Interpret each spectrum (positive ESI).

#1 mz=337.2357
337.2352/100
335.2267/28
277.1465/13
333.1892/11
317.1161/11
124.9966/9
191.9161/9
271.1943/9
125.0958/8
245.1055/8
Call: Ion formula probably C18H34NaO4+. This ion alone may not settle the call. Observed at 5.4 min.

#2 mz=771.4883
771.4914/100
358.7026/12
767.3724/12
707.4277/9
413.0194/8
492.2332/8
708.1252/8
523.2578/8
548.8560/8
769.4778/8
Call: Ion formula probably C41H71O13+. This scan alone may not settle the call. Observed at 6.2 min.

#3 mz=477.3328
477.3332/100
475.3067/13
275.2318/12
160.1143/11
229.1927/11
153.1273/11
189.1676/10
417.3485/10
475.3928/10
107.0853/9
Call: Ion formula probably C30H46NaO3+. This scan alone may not settle the call. Observed at 7.1 min.

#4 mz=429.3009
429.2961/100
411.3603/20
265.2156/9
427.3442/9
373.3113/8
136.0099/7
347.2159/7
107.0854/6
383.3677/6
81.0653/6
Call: Fragments with one fitting formula: 107.0854 C8H11+. Observed at 6.5 min.

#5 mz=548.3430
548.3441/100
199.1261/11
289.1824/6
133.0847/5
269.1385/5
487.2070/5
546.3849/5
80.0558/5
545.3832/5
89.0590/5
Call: Fragments with one fitting formula: 89.0590 C4H9O2+. Often a marker: 89.0590 (polyethylene glycol unit); isomers are possible. Observed at 7.7 min.

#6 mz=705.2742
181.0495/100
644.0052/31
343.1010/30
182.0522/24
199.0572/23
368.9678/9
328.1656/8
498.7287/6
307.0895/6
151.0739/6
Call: Ion formula probably C35H45O15+. This scan alone may not settle the call. (p = 0.78). Observed at 3.3 min.
Assigned peaks: 181.0495 = C9H9O4+; 343.1010 = C15H19O9+

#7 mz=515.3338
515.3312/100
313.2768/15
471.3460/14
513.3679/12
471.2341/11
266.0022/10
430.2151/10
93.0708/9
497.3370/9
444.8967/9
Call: Ion formula probably C29H48NaO6+. This scan alone may not settle the call. Observed at 7.2 min.

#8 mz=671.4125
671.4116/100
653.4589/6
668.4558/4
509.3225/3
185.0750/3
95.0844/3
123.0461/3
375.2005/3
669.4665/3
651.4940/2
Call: Ion formula probably C37H60NaO9+. This scan alone may not settle the call. Observed at 6.9 min.

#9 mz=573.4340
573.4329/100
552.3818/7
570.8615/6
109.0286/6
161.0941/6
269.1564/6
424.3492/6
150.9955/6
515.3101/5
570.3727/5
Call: The ion is C30H62NaO8+. This ion alone may not settle the call. Observed at 7.7 min.

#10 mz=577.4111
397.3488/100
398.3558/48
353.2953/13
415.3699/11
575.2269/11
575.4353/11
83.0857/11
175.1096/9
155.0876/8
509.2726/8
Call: Ion formula probably C34H57O7+. Observed at 6.8 min.

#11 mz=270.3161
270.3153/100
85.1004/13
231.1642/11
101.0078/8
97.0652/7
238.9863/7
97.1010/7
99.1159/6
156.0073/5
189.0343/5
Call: The ion is C18H40N+. Observed at 6.5 min.

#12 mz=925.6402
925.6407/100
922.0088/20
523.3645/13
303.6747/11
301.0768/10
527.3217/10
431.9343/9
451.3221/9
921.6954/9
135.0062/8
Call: Ion formula probably C46H94NaO16+. This ion alone may not settle the call. Observed at 7.6 min.

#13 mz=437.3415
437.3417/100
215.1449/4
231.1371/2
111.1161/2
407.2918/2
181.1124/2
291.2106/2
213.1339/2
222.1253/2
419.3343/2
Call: Ion formula probably C30H45O2+. Observed at 7.8 min.

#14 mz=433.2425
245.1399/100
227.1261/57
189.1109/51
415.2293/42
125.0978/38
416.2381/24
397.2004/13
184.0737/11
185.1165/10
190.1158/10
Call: Ion formula probably C21H37O9+. Observed at 4.1 min.

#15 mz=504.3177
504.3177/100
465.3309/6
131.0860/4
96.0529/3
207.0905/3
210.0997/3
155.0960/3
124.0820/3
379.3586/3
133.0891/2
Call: Ion formula probably C25H46NO9+. This scan alone may not settle the call. Observed at 7.7 min.

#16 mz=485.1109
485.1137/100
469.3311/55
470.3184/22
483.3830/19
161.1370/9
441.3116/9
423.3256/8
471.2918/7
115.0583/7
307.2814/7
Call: The ion is C23H21F3N2NaO3S+. This ion alone may not settle the call. Observed at 6.8 min.

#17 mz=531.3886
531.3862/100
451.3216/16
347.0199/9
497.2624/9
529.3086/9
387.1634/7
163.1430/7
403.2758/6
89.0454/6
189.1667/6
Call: Ion formula probably C27H56NaO8+. This scan alone may not settle the call. Observed at 6.7 min.

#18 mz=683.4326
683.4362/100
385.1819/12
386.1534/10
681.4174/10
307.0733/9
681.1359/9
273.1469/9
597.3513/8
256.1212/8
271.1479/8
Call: Ion formula probably C37H63O11+. This scan alone may not settle the call. Observed at 6.2 min.

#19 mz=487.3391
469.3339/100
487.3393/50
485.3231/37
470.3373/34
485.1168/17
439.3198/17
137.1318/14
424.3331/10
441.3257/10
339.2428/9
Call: Ion formula probably C30H47O5+. This scan alone may not settle the call. Observed at 6.8 min.

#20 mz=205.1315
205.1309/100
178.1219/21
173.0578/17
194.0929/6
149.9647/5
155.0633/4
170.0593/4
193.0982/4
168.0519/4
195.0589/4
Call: The ion is C10H18N2NaO+. This scan alone may not settle the call. Observed at 3.0 min.

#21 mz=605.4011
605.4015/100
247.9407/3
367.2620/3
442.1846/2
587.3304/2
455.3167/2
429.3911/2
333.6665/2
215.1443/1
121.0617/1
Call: No confident match or formula. Observed at 7.0 min.

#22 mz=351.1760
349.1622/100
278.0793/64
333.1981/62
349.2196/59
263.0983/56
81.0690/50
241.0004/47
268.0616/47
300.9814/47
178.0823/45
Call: Ion formula probably C17H28NaO6+. This scan alone may not settle the call. Observed at 3.2 min.

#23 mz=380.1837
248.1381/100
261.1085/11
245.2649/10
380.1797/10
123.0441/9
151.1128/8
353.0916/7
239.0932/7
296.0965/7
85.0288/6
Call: Ion formula probably C18H26N3O6+. This scan alone may not settle the call. (p = 0.75). Observed at 2.9 min.
Assigned peaks: 85.0288 = C4H5O2+; 123.0441 = C7H7O2+; 248.1381 = C13H18N3O2+; 261.1085 = C10H17N2O6+; 380.1797 = precursor

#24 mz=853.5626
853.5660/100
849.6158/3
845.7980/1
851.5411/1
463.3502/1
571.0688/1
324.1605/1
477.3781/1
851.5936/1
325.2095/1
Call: Ion formula probably C42H86KO14+. This ion alone may not settle the call. Observed at 7.8 min.

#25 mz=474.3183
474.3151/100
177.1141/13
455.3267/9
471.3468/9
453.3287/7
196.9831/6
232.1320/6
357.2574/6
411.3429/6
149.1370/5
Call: Unassigned. Observed at 7.5 min.

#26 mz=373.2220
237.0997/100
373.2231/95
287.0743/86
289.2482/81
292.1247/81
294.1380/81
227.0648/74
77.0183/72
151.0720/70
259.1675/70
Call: Ion formula probably C19H33O7+. This scan alone may not settle the call. Much of the strong signal is not assigned to this ion. Observed at 3.8 min.

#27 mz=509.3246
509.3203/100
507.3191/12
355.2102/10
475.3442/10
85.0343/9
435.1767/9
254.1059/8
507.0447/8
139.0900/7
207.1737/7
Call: The ion is C30H46NaO5+. This ion alone may not settle the call. Observed at 6.8 min.

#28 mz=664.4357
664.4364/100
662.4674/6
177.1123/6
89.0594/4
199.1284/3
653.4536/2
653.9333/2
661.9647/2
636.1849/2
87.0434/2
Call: Fragments with one fitting formula: 89.0594 C4H9O2+, 87.0434 C4H7O2+. Often a marker: 89.0594 (polyethylene glycol unit); isomers are possible. Observed at 8.0 min.

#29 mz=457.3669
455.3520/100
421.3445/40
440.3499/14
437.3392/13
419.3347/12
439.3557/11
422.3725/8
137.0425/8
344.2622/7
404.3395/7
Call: The ion is C30H49O3+. Observed at 7.1 min.

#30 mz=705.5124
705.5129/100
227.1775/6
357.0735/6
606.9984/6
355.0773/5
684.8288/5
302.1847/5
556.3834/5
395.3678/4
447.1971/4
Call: Ion formula probably C36H74NaO11+. This ion alone may not settle the call. Observed at 7.7 min.

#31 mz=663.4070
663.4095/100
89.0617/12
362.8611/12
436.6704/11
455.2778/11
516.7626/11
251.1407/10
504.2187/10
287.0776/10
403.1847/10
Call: Ion formula probably C37H59O10+. This ion alone may not settle the call. Observed at 6.3 min.

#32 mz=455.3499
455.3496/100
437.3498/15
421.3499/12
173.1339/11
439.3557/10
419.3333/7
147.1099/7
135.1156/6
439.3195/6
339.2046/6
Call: The ion is C30H47O3+. This scan alone may not settle the call. Observed at 7.1 min.

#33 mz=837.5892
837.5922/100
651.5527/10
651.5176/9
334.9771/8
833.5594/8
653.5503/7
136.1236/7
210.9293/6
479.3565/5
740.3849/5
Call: Ion formula probably C42H86NaO14+. This ion alone may not settle the call. Observed at 7.6 min.

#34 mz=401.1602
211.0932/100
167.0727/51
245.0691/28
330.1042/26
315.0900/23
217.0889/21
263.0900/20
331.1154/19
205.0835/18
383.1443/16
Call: The ion is C22H25O7+. This scan alone may not settle the call. Much of the strong signal is not assigned to this ion. Observed at 2.9 min.
